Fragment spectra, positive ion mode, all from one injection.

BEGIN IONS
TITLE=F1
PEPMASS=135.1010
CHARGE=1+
57.034 2
59.050 3
69.034 4
73.065 100 C4H9O+
74.069 3
89.060 19 C4H9O2+
END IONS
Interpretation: [M+H]+ of C6H14O3, probably 2-(2-Ethoxyethoxy)ethanol, CCOCCOCCO. Class: Organooxygen compounds. Confidence 0.80. Retention 9.2 min.
Candidates for C6H14O3 [M+H]+, with the chance of each: 2-(2-Ethoxyethoxy)ethanol, CCOCCOCCO: 0.80 | other: 0.20

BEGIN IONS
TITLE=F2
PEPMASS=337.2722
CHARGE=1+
69.070 58 C5H9+
81.070 41 C6H9+
109.101 48 C8H13+
111.117 54 C8H15+
131.085 89 C10H11+
133.101 49 C10H13+
145.101 65 C11H13+
173.131 58 C13H17+
200.070 98
255.209 100 C19H27+
END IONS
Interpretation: [M+H]+ of C21H36O3; a weak lead is Pregnanetriol, CC(O)C1(O)CCC2C3CCC4CC(O)CCC4(C)C3CCC21C or something close to it. Confidence 0.68. Retention 9.5 min.
Candidates for C21H36O3 [M+H]+, with the chance of each: Pregnanetriol, CC(O)C1(O)CCC2C3CCC4CC(O)CCC4(C)C3CCC21C: 0.25 | other: 0.75

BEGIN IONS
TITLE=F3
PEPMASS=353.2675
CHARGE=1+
81.070 100 C6H9+
93.070 61 C7H9+
95.086 93 C7H11+
107.086 57 C8H11+
121.101 56 C9H13+
149.132 53 C11H17+
201.163 67
243.210 64 C18H27+
261.220 75 C18H29O+
271.204 74 C19H27O+
END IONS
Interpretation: Likely the lipid MG 18:3 (C21H36O4, [M+H]+). Confidence 0.76. Retention 9.2 min.

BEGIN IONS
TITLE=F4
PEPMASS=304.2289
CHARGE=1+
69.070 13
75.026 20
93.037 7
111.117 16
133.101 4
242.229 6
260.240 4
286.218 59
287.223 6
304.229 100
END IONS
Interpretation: Mass differences fit H2O to 286.218. Ranked ion formulas (unconfirmed): C16H34NO2S+ (score 0.55, explains 81%). Top candidate: [M+H]+ of C16H33NO2S. If C16H34NO2S+: main product ions: 286.218 C16H32NOS+, 260.240 C15H34NS+, 133.101 C10H13+, 111.117 C8H15+, 93.037 C3H9OS+, 75.026 C3H7S+, 69.070 C5H9+. Retention 9.5 min.

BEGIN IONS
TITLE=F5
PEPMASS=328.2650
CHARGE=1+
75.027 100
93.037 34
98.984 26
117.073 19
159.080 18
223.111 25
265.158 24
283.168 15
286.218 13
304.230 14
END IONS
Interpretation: Mass differences fit C3H6 to 286.218. Retention 9.1 min.

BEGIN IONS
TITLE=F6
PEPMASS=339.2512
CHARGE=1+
95.086 23 C7H11+
109.101 16 C8H13+
171.117 17 C13H15+
179.142 26 C12H19O+
253.194 31 C19H25+
265.179 36 C16H25O3+
265.253 21 C18H33O+
275.237 19 C19H31O+
303.229 36
321.241 100 C20H33O3+
END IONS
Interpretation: Ion C20H35O4+, likely [M+H]+ of C20H34O4; structure open. Confidence 0.87. Retention 9.3 min.

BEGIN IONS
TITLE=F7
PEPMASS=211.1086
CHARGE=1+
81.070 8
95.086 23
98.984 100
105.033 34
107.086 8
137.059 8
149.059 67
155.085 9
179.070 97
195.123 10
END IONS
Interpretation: The ion is C8H20O4P+. A better scan would help confirm this. Retention 9.5 min.

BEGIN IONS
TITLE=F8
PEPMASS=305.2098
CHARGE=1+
69.070 40 C5H9+
75.027 43
111.117 41 C8H15+
131.085 54 C10H11+
173.096 35 C12H13O+
195.116 58
251.178 58 C19H23+
269.189 30 C19H25O+
286.219 100
287.223 36
END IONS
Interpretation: Ion C19H29O3+, likely [M+H]+ of C19H28O3; structure open. Confidence 0.94. Retention 9.1 min.

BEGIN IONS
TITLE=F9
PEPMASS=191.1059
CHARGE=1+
59.050 19 C3H7O+
119.049 5 C8H7O+
135.117 11 C10H15+
145.101 10 C11H13+
149.023 24
150.026 36
163.075 4 C10H11O2+
173.096 100 C12H13O+
174.100 5
191.106 82 C12H15O2+ precursor
END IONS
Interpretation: Ion C12H15O2+, likely [M+H]+ of C12H14O2; structure open. Confidence 0.80. Retention 9.1 min.

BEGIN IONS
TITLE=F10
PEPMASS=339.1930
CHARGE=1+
109.101 25 C8H13+
131.085 59 C10H11+
145.101 23 C11H13+
147.116 24 C11H15+
157.100 15 C12H13+
171.116 100 C13H15+
175.112 17 C12H15O+
253.195 30 C19H25+
321.037 19
339.191 24 C22H27O3+ precursor
END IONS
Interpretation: Best ion formula, uncertain: C22H27O3+. The call may need more than this one scan. Confidence 0.52. Retention 9.0 min.

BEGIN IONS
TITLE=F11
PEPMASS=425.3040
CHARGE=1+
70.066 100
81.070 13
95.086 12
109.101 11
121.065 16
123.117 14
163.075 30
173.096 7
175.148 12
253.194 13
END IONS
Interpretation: Low-mass fragments fit 123.117 C9H15+, 121.065 C8H9O+, 109.101 C8H13+, 95.086 C7H11+, 81.070 C6H9+, 70.066 C4H8N+. Retention 9.0 min.

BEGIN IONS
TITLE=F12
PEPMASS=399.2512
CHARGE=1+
119.086 14 C9H11+
153.054 17 C8H9O3+
159.117 14 C12H15+
173.133 11 C13H17+
175.148 34 C13H19+
187.148 13 C14H19+
213.163 28 C16H21+
215.179 100 C16H23+
216.184 12
367.226 22 C24H31O3+
END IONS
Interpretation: Ion C25H35O4+, likely [M+H]+ of C25H34O4; structure open. Confidence 0.84. Retention 9.2 min.

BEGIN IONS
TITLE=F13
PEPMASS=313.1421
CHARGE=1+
67.055 5 C5H7+
81.070 8 C6H9+
91.054 100 C7H7+
92.058 5
93.070 4 C7H9+
95.086 6 C7H11+
149.023 39 C8H5O3+
185.095 7 C13H13O+
267.172 6
294.213 11
END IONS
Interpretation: [M+H]+ of C19H20O4; a weak lead is Benzyl butyl phthalate, CCCCOC(=O)c1ccccc1C(=O)OCc1ccccc1 or something close to it. Confidence 0.51. Retention 9.5 min.
Candidates for C19H20O4 [M+H]+, with the chance of each: Benzyl butyl phthalate, CCCCOC(=O)c1ccccc1C(=O)OCc1ccccc1: 0.51 | other: 0.49

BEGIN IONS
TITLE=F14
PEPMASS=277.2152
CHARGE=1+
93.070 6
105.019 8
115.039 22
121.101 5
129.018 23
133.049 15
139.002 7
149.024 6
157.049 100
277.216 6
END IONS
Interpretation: The ion is C18H29O2+. Another ion of the same compound would help confirm this. Some main peaks are unassigned, so the spectrum may be mixed. Retention 9.0 min.

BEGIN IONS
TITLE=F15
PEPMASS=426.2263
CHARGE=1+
70.066 13 C4H8N+
243.123 12 C12H19O5+
244.133 13 C15H18NO2+
256.132 18 C16H18NO2+
272.127 11 C16H18NO3+
299.113 18 C17H17NO4+•
300.122 46 C17H18NO4+
382.236 100 C24H32NO3+
383.242 19
426.226 30 C25H32NO5+ precursor
END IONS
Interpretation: Ion C25H32NO5+, likely [M+H]+ of C25H31NO5; structure open. Confidence 0.75. Retention 9.1 min.
Candidates for C25H31NO5 [M+H]+, with the chance of each: 7-(2-hydroxyethyl)-monascorubramine, CC=CC1=CC2=CC3=C(C(=O)CCCCCCC)C(=O)OC3(C)C(=O)C2=CN1CCO: 0.48 | other: 0.52

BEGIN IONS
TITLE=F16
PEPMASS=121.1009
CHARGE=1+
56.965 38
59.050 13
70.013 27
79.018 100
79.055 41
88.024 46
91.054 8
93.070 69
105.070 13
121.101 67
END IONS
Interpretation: The ion is C9H13+. Another ion of the same compound would help confirm this. Retention 9.1 min.

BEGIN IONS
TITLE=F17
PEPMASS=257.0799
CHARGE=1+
85.065 4
105.034 7 C7H5O+
109.101 4
131.049 28 C9H7O+
153.018 38 C7H5O4+
163.075 6
197.132 4
199.111 36
239.143 5
257.080 100 C15H13O4+ precursor
END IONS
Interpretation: Tentatively Pinocembrin, O=C1CC(c2ccccc2)Oc2cc(O)cc(O)c21 (C15H12O4, [M+H]+). Confidence 0.60. Retention 9.1 min.
Candidates for C15H12O4 [M+H]+, with the chance of each: Pinocembrin, O=C1CC(c2ccccc2)Oc2cc(O)cc(O)c21: 0.60 | Pinocembrin chalcone, O=C(C=Cc1ccccc1)c1c(O)cc(O)cc1O: 0.08 | other: 0.32

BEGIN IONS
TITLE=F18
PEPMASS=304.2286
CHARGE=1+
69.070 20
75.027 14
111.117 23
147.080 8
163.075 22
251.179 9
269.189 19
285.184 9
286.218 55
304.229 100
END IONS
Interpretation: Mass differences fit H2O to 286.218. Low-mass fragments fit 111.117 C8H15+, 69.070 C5H9+. Ranked ion formulas (unconfirmed): C16H34NO2S+ (score 0.26, explains 68%). Retention 9.1 min.

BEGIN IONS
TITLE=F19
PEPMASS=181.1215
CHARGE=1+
57.070 15 C4H9+
83.086 6 C6H11+
89.060 64
93.070 7 C7H9+
105.034 6
107.070 30
121.101 7 C9H13+
123.080 7 C8H11O+
163.133 16
181.122 100 C11H17O2+ precursor
END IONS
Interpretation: Ion C11H17O2+, likely [M+H]+ of C11H16O2; structure open. Confidence 0.81. Retention 9.3 min.
Candidates for C11H16O2 [M+H]+, with the chance of each: Dihydroactinidiolide, CC1(C)CCCC2(C)OC(=O)C=C12: 0.06 | CC1=C(C)C2(C)CC(=O)OC2(C)C1: 0.05 | other: 0.89

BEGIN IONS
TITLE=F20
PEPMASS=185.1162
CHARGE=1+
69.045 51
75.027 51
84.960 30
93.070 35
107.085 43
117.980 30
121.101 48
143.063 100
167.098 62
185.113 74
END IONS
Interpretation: Mass differences fit CH2O2 + H2O to 121.101. Low-mass fragments fit 121.101 C9H13+, 107.085 C8H11+, 93.070 C7H9+. Retention 9.1 min.

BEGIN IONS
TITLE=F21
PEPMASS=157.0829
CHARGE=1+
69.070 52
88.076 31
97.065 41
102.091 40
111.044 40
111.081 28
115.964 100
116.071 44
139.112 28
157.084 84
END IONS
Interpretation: Best ion formula, uncertain: C6H14NaO3+. Another ion of the same compound would help confirm this. Some main peaks are unassigned, so the spectrum may be mixed. Retention 9.1 min.

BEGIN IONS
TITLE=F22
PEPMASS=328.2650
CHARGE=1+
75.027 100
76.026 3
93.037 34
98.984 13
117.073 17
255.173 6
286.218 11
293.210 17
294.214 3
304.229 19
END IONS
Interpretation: Mass differences fit C3H6 to 286.218. Ranked ion formulas (unconfirmed): C19H38NOS+ (score 0.29, explains 52%). Retention 9.5 min.

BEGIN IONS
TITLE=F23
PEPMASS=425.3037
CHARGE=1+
71.086 29 C5H11+
81.070 52 C6H9+
95.086 36 C7H11+
107.086 36 C8H11+
153.054 41 C8H9O3+
171.116 36 C13H15+
201.127 44 C14H17O+
228.150 31 C16H20O+•
229.158 100 C16H21O+
251.177 38
END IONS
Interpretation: Best ion formula, uncertain: C28H41O3+. A better scan would help confirm this. Confidence 0.89. Retention 9.5 min.

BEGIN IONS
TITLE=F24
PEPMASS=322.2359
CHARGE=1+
131.085 30 C10H11+
133.101 18 C10H13+
145.101 26 C11H13+
173.096 44 C12H13O+
195.116 44
199.147 14
251.178 100 C19H23+
252.181 14
259.204 16 C18H27O+
269.189 50 C19H25O+
END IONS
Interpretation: Ion C19H32NO3+, likely [M+NH4]+ of C19H28O3; structure open. Confidence 0.79. Retention 9.0 min.
Candidates for C19H28O3 [M+NH4]+, with the chance of each: 7a hydroxy dhea, CC12CCC3C(C(O)C=C4CC(O)CCC43C)C1CCC2=O: 0.35 | CC12CCC3C(CC=C4C(O)CCCC43CO)C1CCC2=O: 0.06 | CC12CCC3C(CC(O)C4=CCCCC43CO)C1CCC2=O: 0.05 | CC12CC(O)C3C(CC=C4CC(O)CCC43C)C1CCC2=O: 0.04 | other: 0.50

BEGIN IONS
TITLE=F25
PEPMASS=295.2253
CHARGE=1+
67.055 52 C5H7+
79.055 35 C6H7+
81.070 68 C6H9+
83.086 36 C6H11+
93.070 52 C7H9+
95.086 52 C7H11+
107.086 40 C8H11+
151.112 28 C10H15O+
157.049 100
277.216 58 C18H29O2+
END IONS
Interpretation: Ion C18H31O3+, likely [M+H]+ of C18H30O3; structure open. Class: Fatty Acyls. Confidence 0.83. Retention 9.2 min.

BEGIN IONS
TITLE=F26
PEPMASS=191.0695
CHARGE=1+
59.050 12 C3H7O+
107.085 3
119.050 3
131.085 3
135.117 11
145.101 6
149.023 100 C8H5O3+
150.026 31
173.095 15
191.070 81 C11H11O3+ precursor
END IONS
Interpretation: Best ion formula, uncertain: C11H11O3+. Confidence 0.64. Retention 9.0 min.

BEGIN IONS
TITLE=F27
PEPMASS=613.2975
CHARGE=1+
69.070 43 C5H9+
107.049 44 C7H7O+
109.028 43 C6H5O2+
121.028 36 C7H5O2+
145.101 46 C11H13+
149.023 37 C8H5O3+
151.039 62 C8H7O3+
177.018 100 C9H5O4+
177.054 36 C10H9O3+
181.100 38 C14H13+
END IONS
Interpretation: Best ion formula, uncertain: C34H45O10+. Confidence 0.58. Retention 9.2 min.

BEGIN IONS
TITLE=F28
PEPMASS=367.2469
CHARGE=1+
67.055 22 C5H7+
71.086 22 C5H11+
81.070 27 C6H9+
97.101 21 C7H13+
107.085 28 C8H11+
109.101 26 C8H13+
275.200 25 C18H27O2+
287.200 60 C19H27O2+
293.210 100 C18H29O3+
305.210 37 C19H29O3+
END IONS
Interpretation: Best ion formula, uncertain: C21H35O5+. A better scan would help confirm this. Confidence 0.73. Retention 9.0 min.

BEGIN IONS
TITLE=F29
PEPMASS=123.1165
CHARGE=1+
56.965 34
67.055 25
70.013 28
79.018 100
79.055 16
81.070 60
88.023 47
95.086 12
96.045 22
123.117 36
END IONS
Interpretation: Best ion formula, uncertain: C9H15+. Some main peaks are unassigned, so the spectrum may be mixed. Retention 9.4 min.

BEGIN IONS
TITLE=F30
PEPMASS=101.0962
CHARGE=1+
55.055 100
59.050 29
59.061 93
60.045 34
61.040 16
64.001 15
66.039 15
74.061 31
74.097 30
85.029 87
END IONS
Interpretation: Best ion formula, uncertain: C6H13O+. Some main peaks are unassigned, so the spectrum may be mixed. Retention 9.2 min.

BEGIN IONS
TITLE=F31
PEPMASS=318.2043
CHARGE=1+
95.086 8 C7H11+
109.101 29 C8H13+
131.086 5 C10H11+
147.080 8 C10H11O+
173.095 7 C12H13O+
189.127 5 C13H17O+
253.195 12
255.173 100 C18H23O+
256.177 12
271.205 7
END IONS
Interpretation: Ion C19H28NO3+, likely [M+NH4]+ of C19H24O3; structure open. Confidence 0.80. Retention 9.2 min.
Candidates for C19H24O3 [M+NH4]+, with the chance of each: Angustanoic acid G, CC(=O)c1ccc2c(c1)CCC1C(C)(C(=O)O)CCCC21C: 0.22 | other: 0.78

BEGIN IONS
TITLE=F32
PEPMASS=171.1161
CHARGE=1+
69.070 58 C5H9+
83.086 24 C6H11+
107.086 31 C8H11+
109.101 24
125.096 23
130.966 23
135.117 26
143.085 55 C11H11+
153.127 22
171.117 100 C13H15+ precursor
END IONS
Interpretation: Best ion formula, uncertain: C13H15+. Possibly formed in the source. Confidence 0.82. Retention 9.0 min.

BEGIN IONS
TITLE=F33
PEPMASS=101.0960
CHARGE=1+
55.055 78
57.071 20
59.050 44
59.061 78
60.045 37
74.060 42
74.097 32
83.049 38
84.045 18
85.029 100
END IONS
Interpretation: Best ion formula, uncertain: C6H13O+. Some main peaks are unassigned, so the spectrum may be mixed. Retention 9.5 min.

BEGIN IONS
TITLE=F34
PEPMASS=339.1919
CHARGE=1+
81.070 10 C6H9+
95.086 10 C7H11+
107.086 10 C8H11+
109.101 8 C8H13+
133.101 11 C10H13+
159.117 11 C12H15+
211.147 28
253.194 100 C19H25+
299.199 25
321.181 19 C20H26NaO2+
END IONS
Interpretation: Best ion formula, uncertain: C20H28NaO3+. Confidence 0.70. Retention 9.4 min.
Candidates for C20H28O3 [M+Na]+, with the chance of each: CC(C)c1ccc2c(c1)C(O)CC1C(C)(C(=O)O)CCCC21C: 0.11 | other: 0.89

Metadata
The study covers: Bacteria, Fungi
Mass spectrometer: Q Exactive Plus
Setting: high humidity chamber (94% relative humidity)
Material: building material coupon swab
Project: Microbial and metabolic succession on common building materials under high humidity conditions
Keywords: metabolomics, built environment
Repository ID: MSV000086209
